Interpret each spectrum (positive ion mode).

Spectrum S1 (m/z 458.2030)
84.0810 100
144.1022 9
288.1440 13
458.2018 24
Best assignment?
Formula candidates: C21H32NO10+ (100% of fragment height). Low-mass fragments fit 144.1022 C7H14NO2+, 84.0810 C5H10N+. Commonly read as 84.0810 (lysine or pipecolate immonium), though other structures fit. tR 7.3 min.

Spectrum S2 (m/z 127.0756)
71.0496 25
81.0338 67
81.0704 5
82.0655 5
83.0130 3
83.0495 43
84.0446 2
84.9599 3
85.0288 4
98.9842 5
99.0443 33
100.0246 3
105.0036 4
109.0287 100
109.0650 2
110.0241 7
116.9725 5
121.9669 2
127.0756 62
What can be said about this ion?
Likely formula C7H10O2 ([M+H]+, ion C7H11O2+). Estimated probability 0.79. tR 5.2 min.
Peak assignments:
- 71.0496 C4H7O+ (loss of C3H4O)
- 81.0338 C5H5O+ (loss of C2H6O)
- 81.0704 C6H9+ (loss of CH2O2)
- 83.0495 C5H7O+ (loss of C2H4O)
- 85.0288 C4H5O2+ (loss of C3H6)
- 99.0443 C5H7O2+ (loss of C2H4)
- 127.0756 C7H11O2+ precursor
Chance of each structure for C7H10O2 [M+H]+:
- 2-(Ethoxymethyl)furan, CCOCc1ccco1, p=0.30
- 6-heptynoic acid, C#CCCCCC(=O)O, p=0.08
- 3-propylcyclobutane-1,2-dione, CCCC1CC(=O)C1=O, p=0.03
- none of these, p=0.59

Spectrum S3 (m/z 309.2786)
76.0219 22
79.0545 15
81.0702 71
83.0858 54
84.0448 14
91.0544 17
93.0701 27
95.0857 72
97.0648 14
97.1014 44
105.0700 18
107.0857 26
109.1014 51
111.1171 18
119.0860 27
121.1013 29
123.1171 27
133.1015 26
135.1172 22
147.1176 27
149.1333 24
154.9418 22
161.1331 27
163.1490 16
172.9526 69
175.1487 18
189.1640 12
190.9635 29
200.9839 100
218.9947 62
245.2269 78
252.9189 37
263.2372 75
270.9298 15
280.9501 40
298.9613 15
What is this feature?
The ion is C20H37O2+. Likely class: Fatty Acyls. Estimated probability 1.00. tR 7.1 min.
Peak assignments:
- 79.0545 C6H7+
- 81.0702 C6H9+
- 83.0858 C6H11+
- 91.0544 C7H7+
- 93.0701 C7H9+
- 95.0857 C7H11+
- 97.0648 C6H9O+
- 97.1014 C7H13+
- 105.0700 C8H9+
- 107.0857 C8H11+
- 109.1014 C8H13+
- 111.1171 C8H15+ (loss of C12H22O2)
- 119.0860 C9H11+ (loss of C11H26O2)
- 121.1013 C9H13+ (loss of C11H24O2)
- 123.1171 C9H15+ (loss of C11H22O2)
- 133.1015 C10H13+ (loss of C10H24O2)
- 135.1172 C10H15+ (loss of C10H22O2)
- 147.1176 C11H15+ (loss of C9H22O2)
- 149.1333 C11H17+ (loss of C9H20O2)
- 161.1331 C12H17+ (loss of C8H20O2)
- 163.1490 C12H19+ (loss of C8H18O2)
- 245.2269 C18H29+ (loss of C2H8O2)
- 263.2372 C18H31O+ (loss of C2H6O)

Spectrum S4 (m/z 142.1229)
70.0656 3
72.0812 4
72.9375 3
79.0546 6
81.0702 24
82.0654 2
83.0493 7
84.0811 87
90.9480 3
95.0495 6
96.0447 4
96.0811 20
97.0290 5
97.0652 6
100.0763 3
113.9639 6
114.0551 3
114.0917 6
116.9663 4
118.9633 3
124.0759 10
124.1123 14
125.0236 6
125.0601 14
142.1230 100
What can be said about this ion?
Likely formula C8H15NO ([M+H]+, ion C8H16NO+). Estimated probability 0.70. tR 6.0 min.
Peak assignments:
- 72.0812 C4H10N+ (loss of C4H6O)
- 79.0546 C6H7+ (loss of C2H9NO)
- 81.0702 C6H9+ (loss of C2H7NO)
- 83.0493 C5H7O+ (loss of C3H9N)
- 84.0811 C5H10N+ (loss of C3H6O)
- 96.0811 C6H10N+ (loss of C2H6O)
- 97.0652 C6H9O+ (loss of C2H7N)
- 114.0917 C6H12NO+ (loss of C2H4)
- 124.1123 C8H14N+ (loss of H2O)
- 142.1230 C8H16NO+ precursor
Chance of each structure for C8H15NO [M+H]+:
- Hygrine, CC(=O)CC1CCCN1C, p=0.25
- Pelletierine, CC(=O)CC1CCCCN1, p=0.10
- none of these, p=0.65

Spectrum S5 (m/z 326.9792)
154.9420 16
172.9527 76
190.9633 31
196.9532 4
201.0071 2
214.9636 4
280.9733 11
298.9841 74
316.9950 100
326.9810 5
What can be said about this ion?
Reads as inorganic or metal-containing ion. Estimated probability 0.80. tR 4.5 min.

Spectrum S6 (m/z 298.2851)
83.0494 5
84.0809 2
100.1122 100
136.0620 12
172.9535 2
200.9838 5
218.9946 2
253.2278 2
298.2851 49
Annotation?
Formula candidates: C17H36N3O+ (56% of fragment height). If right, neutral C17H35N3O, [M+H]+. Under C17H36N3O+: fragment formulas: 100.1122 C6H14N+, 83.0494 C5H7O+. tR 7.2 min.

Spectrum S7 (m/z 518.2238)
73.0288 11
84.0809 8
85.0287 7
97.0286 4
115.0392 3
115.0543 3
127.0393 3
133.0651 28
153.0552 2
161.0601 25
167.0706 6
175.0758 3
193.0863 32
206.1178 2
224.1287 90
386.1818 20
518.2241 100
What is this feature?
Likely formula C23H35NO12 ([M+H]+, ion C23H36NO12+). Estimated probability 0.84. tR 7.3 min.
Peak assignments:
- 73.0288 C3H5O2+
- 84.0809 C5H10N+
- 85.0287 C4H5O2+
- 97.0286 C5H5O2+
- 133.0651 C9H9O+
- 161.0601 C10H9O2+
- 167.0706 C9H11O3+
- 193.0863 C11H13O3+
- 224.1287 C12H18NO3+
- 386.1818 C18H28NO8+ (loss of C5H8O4)
- 518.2241 C23H36NO12+ precursor

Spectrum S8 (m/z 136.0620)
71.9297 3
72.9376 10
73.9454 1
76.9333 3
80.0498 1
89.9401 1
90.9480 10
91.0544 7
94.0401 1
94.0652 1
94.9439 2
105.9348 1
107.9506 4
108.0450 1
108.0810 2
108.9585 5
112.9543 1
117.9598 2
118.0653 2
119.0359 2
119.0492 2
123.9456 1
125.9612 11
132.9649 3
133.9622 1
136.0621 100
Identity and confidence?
Best ion formula, uncertain: C5H6N5+. tR 4.9 min.

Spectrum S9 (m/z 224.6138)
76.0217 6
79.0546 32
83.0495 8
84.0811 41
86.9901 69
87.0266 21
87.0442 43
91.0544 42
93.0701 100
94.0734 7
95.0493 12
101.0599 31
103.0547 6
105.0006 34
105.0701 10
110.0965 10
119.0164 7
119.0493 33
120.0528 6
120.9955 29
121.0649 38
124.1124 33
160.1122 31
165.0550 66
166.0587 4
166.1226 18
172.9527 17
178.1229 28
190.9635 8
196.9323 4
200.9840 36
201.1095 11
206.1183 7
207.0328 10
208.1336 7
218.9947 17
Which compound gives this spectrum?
Unknown. tR 7.3 min.

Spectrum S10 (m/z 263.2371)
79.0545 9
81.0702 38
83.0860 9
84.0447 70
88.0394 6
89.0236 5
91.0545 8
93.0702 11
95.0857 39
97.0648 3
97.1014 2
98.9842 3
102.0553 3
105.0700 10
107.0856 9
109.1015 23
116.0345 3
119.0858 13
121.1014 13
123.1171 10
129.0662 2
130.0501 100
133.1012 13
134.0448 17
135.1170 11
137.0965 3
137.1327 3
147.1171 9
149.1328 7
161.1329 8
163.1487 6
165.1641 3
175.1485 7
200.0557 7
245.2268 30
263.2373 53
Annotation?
The ion is C18H31O+. Estimated probability 1.00. tR 4.6 min.
Peak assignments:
- 79.0545 C6H7+ (loss of C12H24O)
- 81.0702 C6H9+ (loss of C12H22O)
- 83.0860 C6H11+ (loss of C12H20O)
- 91.0545 C7H7+ (loss of C11H24O)
- 93.0702 C7H9+ (loss of C11H22O)
- 95.0857 C7H11+ (loss of C11H20O)
- 105.0700 C8H9+ (loss of C10H22O)
- 107.0856 C8H11+ (loss of C10H20O)
- 109.1015 C8H13+ (loss of C10H18O)
- 119.0858 C9H11+ (loss of C9H20O)
- 121.1014 C9H13+ (loss of C9H18O)
- 123.1171 C9H15+ (loss of C9H16O)
- 133.1012 C10H13+ (loss of C8H18O)
- 135.1170 C10H15+ (loss of C8H16O)
- 147.1171 C11H15+ (loss of C7H16O)
- 149.1328 C11H17+ (loss of C7H14O)
- 161.1329 C12H17+ (loss of C6H14O)
- 163.1487 C12H19+ (loss of C6H12O)
- 175.1485 C13H19+ (loss of C5H12O)
- 245.2268 C18H29+ (loss of H2O)
- 263.2373 C18H31O+ precursor

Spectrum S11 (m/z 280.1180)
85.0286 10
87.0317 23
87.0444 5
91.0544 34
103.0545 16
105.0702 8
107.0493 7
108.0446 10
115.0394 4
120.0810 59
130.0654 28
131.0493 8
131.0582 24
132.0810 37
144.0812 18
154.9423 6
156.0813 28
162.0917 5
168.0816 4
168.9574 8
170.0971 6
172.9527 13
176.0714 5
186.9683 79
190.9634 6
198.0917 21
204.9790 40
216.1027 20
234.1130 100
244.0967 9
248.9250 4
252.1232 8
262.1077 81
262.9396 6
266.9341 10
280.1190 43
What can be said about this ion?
Best ion formula, uncertain: C14H18NO5+. Likely class: Carboxylic acids and derivatives. Estimated probability 0.75. tR 5.4 min.
Peak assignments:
- 85.0286 C4H5O2+ (loss of C10H13NO3)
- 87.0444 C4H7O2+ (loss of C10H11NO3)
- 91.0544 C7H7+ (loss of C7H11NO5)
- 103.0545 C8H7+ (loss of C6H11NO5)
- 105.0702 C8H9+ (loss of C6H9NO5)
- 107.0493 C7H7O+ (loss of C7H11NO4)
- 108.0446 C6H6NO+ (loss of C8H12O4)
- 115.0394 C5H7O3+ (loss of C9H11NO2)
- 120.0810 C8H10N+ (loss of C6H8O5)
- 130.0654 C9H8N+ (loss of C5H10O5)
- 131.0493 C9H7O+ (loss of C5H11NO4)
- 132.0810 C9H10N+ (loss of C5H8O5)
- 144.0812 C10H10N+ (loss of C4H8O5)
- 156.0813 C11H10N+ (loss of C3H8O5)
- 162.0917 C10H12NO+ (loss of C4H6O4)
- 168.0816 C12H10N+ (loss of C2H8O5)
- 170.0971 C12H12N+ (loss of C2H6O5)
- 176.0714 C10H10NO2+ (loss of C4H8O3)
- 198.0917 C13H12NO+ (loss of CH6O4)
- 216.1027 C13H14NO2+ (loss of CH2O2 + H2O)
- 234.1130 C13H16NO3+ (loss of CH2O2)
- 244.0967 C14H14NO3+ (loss of 2 H2O)
- 252.1232 C13H18NO4+ (loss of CO)
- 262.1077 C14H16NO4+ (loss of H2O)
- 280.1190 C14H18NO5+ precursor

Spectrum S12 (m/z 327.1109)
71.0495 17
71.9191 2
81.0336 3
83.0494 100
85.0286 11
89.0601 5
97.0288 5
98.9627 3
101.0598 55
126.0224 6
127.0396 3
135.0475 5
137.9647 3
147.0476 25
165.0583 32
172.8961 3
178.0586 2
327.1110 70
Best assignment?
Losses from the precursor: C6H10O5 to 165.0583, C6H12O6 to 147.0476. Low-mass fragments fit 101.0598 C5H9O2+, 85.0286 C4H5O2+, 83.0494 C5H7O+, 71.0495 C4H7O+. tR 6.0 min.

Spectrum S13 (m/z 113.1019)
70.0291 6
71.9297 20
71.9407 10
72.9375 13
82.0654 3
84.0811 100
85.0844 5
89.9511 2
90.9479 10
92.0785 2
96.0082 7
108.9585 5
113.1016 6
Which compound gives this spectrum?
Unassigned. tR 6.8 min.

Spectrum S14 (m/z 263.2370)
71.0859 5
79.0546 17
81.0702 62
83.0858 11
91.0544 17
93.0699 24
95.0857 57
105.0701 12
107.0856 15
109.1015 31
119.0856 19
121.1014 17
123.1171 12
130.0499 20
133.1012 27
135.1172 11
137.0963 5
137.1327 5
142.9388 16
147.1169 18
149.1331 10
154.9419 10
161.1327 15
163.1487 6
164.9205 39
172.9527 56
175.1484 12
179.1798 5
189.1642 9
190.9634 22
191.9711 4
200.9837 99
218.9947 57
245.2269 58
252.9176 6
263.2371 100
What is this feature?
The ion is C18H31O+. Estimated probability 1.00. tR 7.0 min.
Peak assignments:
- 71.0859 C5H11+ (loss of C13H20O)
- 79.0546 C6H7+ (loss of C12H24O)
- 81.0702 C6H9+ (loss of C12H22O)
- 83.0858 C6H11+ (loss of C12H20O)
- 91.0544 C7H7+ (loss of C11H24O)
- 93.0699 C7H9+ (loss of C11H22O)
- 95.0857 C7H11+ (loss of C11H20O)
- 105.0701 C8H9+ (loss of C10H22O)
- 107.0856 C8H11+ (loss of C10H20O)
- 109.1015 C8H13+ (loss of C10H18O)
- 119.0856 C9H11+ (loss of C9H20O)
- 121.1014 C9H13+ (loss of C9H18O)
- 123.1171 C9H15+ (loss of C9H16O)
- 133.1012 C10H13+ (loss of C8H18O)
- 135.1172 C10H15+ (loss of C8H16O)
- 137.0963 C9H13O+ (loss of C9H18)
- 137.1327 C10H17+ (loss of C8H14O)
- 147.1169 C11H15+ (loss of C7H16O)
- 149.1331 C11H17+ (loss of C7H14O)
- 161.1327 C12H17+ (loss of C6H14O)
- 163.1487 C12H19+ (loss of C6H12O)
- 175.1484 C13H19+ (loss of C5H12O)
- 179.1798 C13H23+ (loss of C5H8O)
- 189.1642 C14H21+ (loss of C4H10O)
- 245.2269 C18H29+ (loss of H2O)
- 263.2371 C18H31O+ precursor

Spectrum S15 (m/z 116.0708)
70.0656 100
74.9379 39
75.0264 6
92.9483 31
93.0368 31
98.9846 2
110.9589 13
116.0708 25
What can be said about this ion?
Likely formula C5H9NO2 ([M+H]+, ion C5H10NO2+). tR 5.3 min.

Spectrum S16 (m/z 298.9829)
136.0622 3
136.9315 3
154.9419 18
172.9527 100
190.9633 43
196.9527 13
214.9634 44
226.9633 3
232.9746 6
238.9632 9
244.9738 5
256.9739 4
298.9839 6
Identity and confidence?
Reads as inorganic or metal-containing ion. Estimated probability 0.80. tR 4.6 min.

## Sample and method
Species: Solanum lycopersicum
MS platform: Q Exactive
Material: Roots
Method: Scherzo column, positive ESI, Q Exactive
Extract: methanol-water (1:1)
Dataset: Tomato Endophyte Positive Mode
Tags: Tomato, Endophyte
Accession: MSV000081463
